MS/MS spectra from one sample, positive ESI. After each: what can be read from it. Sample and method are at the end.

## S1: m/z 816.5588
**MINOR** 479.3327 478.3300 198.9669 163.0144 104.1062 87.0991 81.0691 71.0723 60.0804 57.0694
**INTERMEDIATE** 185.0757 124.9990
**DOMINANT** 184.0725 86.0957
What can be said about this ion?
Small ions: 104.1062 C5H14NO+, 86.0957 C5H12N+, 81.0691 C6H9+, 60.0804 C3H10N+. Elutes at 13.8 min.

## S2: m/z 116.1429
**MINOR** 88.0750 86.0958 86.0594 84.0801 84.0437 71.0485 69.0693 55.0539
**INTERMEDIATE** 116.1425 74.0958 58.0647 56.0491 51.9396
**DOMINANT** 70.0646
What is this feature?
Tentative composition C7H18N+. Some main peaks are unassigned, so the spectrum may be mixed. Elutes at 13.8 min.

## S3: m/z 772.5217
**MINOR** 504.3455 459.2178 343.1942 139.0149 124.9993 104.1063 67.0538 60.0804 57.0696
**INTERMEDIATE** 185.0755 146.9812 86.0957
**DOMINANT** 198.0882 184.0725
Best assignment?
Tentative composition C43H76NNaO7P+. Another ion of the same compound would help confirm this. Elutes at 14.5 min.
Fragment ions: m/z 57.0696 C4H9+; m/z 60.0804 C3H10N+; m/z 67.0538 C5H7+; m/z 86.0957 C5H12N+; m/z 104.1063 C5H14NO+; m/z 146.9812 C2H5NaO4P+

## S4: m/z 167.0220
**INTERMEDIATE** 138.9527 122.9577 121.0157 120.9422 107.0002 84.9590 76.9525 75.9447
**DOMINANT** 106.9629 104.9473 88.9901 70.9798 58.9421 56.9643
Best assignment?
Reads as inorganic or metal-containing ion. Elutes at 14.4 min.

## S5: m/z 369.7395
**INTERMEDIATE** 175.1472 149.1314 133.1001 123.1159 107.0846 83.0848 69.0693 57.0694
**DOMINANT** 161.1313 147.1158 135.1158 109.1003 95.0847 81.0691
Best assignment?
Small ions: 161.1313 C12H17+, 149.1314 C11H17+, 147.1158 C11H15+, 135.1158 C10H15+, 133.1001 C10H13+, 123.1159 C9H15+, 109.1003 C8H13+, 107.0846 C8H11+, 95.0847 C7H11+, 83.0848 C6H11+, 81.0691 C6H9+, 69.0693 C5H9+, 57.0694 C4H9+. Elutes at 14.3 min.

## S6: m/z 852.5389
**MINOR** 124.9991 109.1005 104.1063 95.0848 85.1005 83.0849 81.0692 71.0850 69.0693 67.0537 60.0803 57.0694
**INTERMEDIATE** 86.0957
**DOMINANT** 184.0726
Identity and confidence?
Small ions: 95.0848 C7H11+, 86.0957 C5H12N+, 81.0692 C6H9+, 71.0850 C5H11+, 67.0537 C5H7+, 57.0694 C4H9+. Elutes at 14.4 min.

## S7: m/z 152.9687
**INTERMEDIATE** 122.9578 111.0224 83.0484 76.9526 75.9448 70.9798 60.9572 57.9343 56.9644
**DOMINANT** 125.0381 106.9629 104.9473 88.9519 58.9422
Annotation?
Neutral losses: CH2O to 122.9578, CH2O2 to 106.9629, CH2O2 + H2O to 88.9519. Elutes at 13.7 min.

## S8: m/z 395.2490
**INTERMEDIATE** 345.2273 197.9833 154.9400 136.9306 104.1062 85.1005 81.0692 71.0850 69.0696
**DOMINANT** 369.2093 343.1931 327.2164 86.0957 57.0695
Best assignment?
Small ions: 104.1062 C5H14NO+, 86.0957 C5H12N+, 85.1005 C6H13+, 81.0692 C6H9+, 71.0850 C5H11+, 69.0696 C5H9+, 57.0695 C4H9+. Possible markers: 104.1062 (choline), 86.0957 (leucine or isoleucine immonium). Elutes at 14.4 min.

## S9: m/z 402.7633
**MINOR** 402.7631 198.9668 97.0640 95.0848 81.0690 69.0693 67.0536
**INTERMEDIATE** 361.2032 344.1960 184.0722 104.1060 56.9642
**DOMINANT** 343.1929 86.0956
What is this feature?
Small ions: 104.1060 C5H14NO+, 97.0640 C6H9O+, 95.0848 C7H11+, 86.0956 C5H12N+, 81.0690 C6H9+, 69.0693 C5H9+, 67.0536 C5H7+. Possible markers: 104.1060 (choline). Elutes at 13.8 min.

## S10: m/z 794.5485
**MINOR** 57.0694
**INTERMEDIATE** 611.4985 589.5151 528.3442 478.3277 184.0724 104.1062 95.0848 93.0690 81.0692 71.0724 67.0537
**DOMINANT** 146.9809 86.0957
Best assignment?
Small ions: 104.1062 C5H14NO+, 95.0848 C7H11+, 93.0690 C7H9+, 86.0957 C5H12N+, 81.0692 C6H9+, 67.0537 C5H7+, 57.0694 C4H9+. Elutes at 13.8 min.

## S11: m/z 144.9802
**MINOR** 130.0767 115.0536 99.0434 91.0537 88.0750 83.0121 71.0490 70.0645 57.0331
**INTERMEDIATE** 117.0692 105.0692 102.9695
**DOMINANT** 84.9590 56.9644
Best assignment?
Neutral losses: C2H2O to 102.9695, C2H4O2 to 84.9590. Small ions: 83.0121 C4H3O2+. Elutes at 14.4 min.

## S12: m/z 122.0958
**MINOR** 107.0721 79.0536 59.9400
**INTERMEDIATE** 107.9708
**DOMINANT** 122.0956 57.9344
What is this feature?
Tentative composition C8H12N+. Some main peaks are unassigned, so the spectrum may be mixed. Elutes at 14.1 min.

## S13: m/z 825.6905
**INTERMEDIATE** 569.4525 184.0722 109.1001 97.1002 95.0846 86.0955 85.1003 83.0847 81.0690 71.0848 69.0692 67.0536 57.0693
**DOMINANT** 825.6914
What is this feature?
Small ions: 109.1001 C8H13+, 97.1002 C7H13+, 95.0846 C7H11+, 86.0955 C5H12N+, 85.1003 C6H13+, 83.0847 C6H11+, 81.0690 C6H9+, 71.0848 C5H11+, 69.0692 C5H9+, 67.0536 C5H7+, 57.0693 C4H9+. Elutes at 13.7 min.

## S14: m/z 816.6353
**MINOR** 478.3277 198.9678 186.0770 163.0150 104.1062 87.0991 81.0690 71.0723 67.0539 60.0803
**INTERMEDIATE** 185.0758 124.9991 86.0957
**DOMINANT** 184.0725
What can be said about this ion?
Tentatively the lipid PC 38:2 (C46H88NO8P, [M+H]+). What was isolated is the M+2 isotope of that ion. Elutes at 13.9 min.

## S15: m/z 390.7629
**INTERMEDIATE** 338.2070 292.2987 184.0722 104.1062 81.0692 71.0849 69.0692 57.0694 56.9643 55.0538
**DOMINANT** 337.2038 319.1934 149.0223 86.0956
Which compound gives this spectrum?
Small ions: 104.1062 C5H14NO+, 86.0956 C5H12N+, 81.0692 C6H9+, 71.0849 C5H11+, 69.0692 C5H9+, 57.0694 C4H9+, 55.0538 C4H7+. Possible markers: 104.1062 (choline). Elutes at 14.1 min.

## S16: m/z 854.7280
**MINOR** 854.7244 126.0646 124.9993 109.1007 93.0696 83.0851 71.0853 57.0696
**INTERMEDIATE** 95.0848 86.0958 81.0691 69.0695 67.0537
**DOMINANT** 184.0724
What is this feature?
Small ions: 109.1007 C8H13+, 95.0848 C7H11+, 93.0696 C7H9+, 86.0958 C5H12N+, 83.0851 C6H11+, 81.0691 C6H9+, 71.0853 C5H11+, 69.0695 C5H9+, 67.0537 C5H7+, 57.0696 C4H9+. Elutes at 14.0 min.

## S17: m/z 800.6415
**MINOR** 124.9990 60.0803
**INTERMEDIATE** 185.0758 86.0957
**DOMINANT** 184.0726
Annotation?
Tentatively the lipid PC O-38:3 (C46H88NO7P, [M+H]+). What was isolated is the M+2 isotope of that ion. Elutes at 13.8 min.

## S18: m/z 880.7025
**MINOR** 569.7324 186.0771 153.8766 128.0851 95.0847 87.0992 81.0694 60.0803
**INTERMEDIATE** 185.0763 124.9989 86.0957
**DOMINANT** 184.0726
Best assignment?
Likely the lipid PC O-44:5 (C52H96NO7P, [M+H]+). What was isolated is the M+2 isotope of that ion. Elutes at 13.7 min.

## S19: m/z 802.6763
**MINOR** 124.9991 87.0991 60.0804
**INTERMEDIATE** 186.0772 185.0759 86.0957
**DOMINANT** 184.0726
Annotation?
Tentative composition C45H93N3O6P+. Another ion of the same compound would help confirm this. Elutes at 14.0 min.
Fragment ions: m/z 86.0957 C5H12N+; m/z 124.9991 C2H6O4P+; m/z 184.0726 C5H15NO4P+

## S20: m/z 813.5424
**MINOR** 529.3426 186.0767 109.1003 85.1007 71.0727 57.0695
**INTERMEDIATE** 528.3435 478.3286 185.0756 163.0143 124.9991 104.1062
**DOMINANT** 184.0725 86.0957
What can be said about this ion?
Tentative composition C44H79NO10P+. Class: Glycerophospholipids. What was isolated is the M+1 isotope of that ion. Elutes at 13.8 min.

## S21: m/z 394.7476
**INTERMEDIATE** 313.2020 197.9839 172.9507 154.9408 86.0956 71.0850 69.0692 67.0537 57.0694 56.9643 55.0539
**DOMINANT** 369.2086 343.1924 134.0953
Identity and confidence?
Small ions: 134.0953 C9H12N+, 86.0956 C5H12N+, 71.0850 C5H11+, 69.0692 C5H9+, 67.0537 C5H7+, 57.0694 C4H9+, 55.0539 C4H7+. Possible markers: 86.0956 (leucine or isoleucine immonium). Elutes at 14.4 min.

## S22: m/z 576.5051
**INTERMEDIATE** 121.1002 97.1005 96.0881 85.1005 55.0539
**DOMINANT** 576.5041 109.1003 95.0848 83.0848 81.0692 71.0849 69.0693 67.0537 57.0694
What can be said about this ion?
Tentative composition C37H67O4+. Elutes at 13.7 min.

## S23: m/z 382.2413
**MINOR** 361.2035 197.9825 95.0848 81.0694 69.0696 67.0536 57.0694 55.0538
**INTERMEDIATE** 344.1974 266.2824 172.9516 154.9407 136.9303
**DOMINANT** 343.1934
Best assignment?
Small ions: 95.0848 C7H11+, 81.0694 C6H9+, 67.0536 C5H7+, 55.0538 C4H7+. Elutes at 14.0 min.

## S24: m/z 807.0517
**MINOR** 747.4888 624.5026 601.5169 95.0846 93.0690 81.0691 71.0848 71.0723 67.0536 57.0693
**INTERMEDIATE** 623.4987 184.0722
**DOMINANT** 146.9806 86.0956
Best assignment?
Small ions: 95.0846 C7H11+, 93.0690 C7H9+, 86.0956 C5H12N+, 81.0691 C6H9+, 71.0848 C5H11+, 67.0536 C5H7+, 57.0693 C4H9+. Elutes at 13.9 min.

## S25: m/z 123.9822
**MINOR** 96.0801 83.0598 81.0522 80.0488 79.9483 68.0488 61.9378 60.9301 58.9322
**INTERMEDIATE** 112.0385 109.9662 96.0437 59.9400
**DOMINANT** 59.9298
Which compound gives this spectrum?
Not annotated. Elutes at 13.8 min.

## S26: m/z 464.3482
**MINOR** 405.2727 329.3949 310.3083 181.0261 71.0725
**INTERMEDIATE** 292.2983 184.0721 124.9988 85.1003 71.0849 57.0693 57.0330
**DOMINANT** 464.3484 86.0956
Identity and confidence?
Tentative composition C24H51NO5P+. Elutes at 14.4 min.
Fragment ions: m/z 57.0330 C3H5O+; m/z 57.0693 C4H9+; m/z 71.0849 C5H11+; m/z 85.1003 C6H13+; m/z 86.0956 C5H12N+; m/z 124.9988 C2H6O4P+; m/z 184.0721 C5H15NO4P+; m/z 292.2983 C20H38N+; m/z 310.3083 C20H40NO+; m/z 405.2727 C21H42O5P+; m/z 464.3484 C24H51NO5P+ (precursor)

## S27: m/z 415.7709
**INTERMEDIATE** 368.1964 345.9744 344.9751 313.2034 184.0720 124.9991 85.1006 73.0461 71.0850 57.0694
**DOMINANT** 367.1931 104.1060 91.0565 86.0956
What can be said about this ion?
Small ions: 104.1060 C5H14NO+, 86.0956 C5H12N+, 85.1006 C6H13+, 71.0850 C5H11+, 57.0694 C4H9+. Possible markers: 104.1060 (choline). Elutes at 14.1 min.

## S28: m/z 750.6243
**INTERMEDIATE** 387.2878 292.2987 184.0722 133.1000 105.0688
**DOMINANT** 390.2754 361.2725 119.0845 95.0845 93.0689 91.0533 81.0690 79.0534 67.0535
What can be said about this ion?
Small ions: 133.1000 C10H13+, 119.0845 C9H11+, 105.0688 C8H9+, 95.0845 C7H11+, 93.0689 C7H9+, 91.0533 C7H7+, 81.0690 C6H9+, 79.0534 C6H7+, 67.0535 C5H7+. Possible markers: 91.0533 (benzyl or tropylium). Candidate ion formulas, none certain: C45H84NO7+ 0.32. Elutes at 14.4 min.

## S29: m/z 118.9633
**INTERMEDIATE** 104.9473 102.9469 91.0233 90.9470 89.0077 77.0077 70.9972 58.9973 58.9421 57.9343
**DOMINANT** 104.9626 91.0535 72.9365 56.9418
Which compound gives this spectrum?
Reads as inorganic or metal-containing ion. Elutes at 13.9 min.

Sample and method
Mass spectrometer: Orbitrap Fusion Lumos
Study design: Reference plasma materials (RM 8231 Frozen Human Plasma Suite and SRM 1950) were analysed by LC-MS metabolomics for quality assurance. The suite has several plasma materials measured in replicate, with experimental blanks.
Method: C18 HSS T3, positive mode
Run type: blank
Dataset: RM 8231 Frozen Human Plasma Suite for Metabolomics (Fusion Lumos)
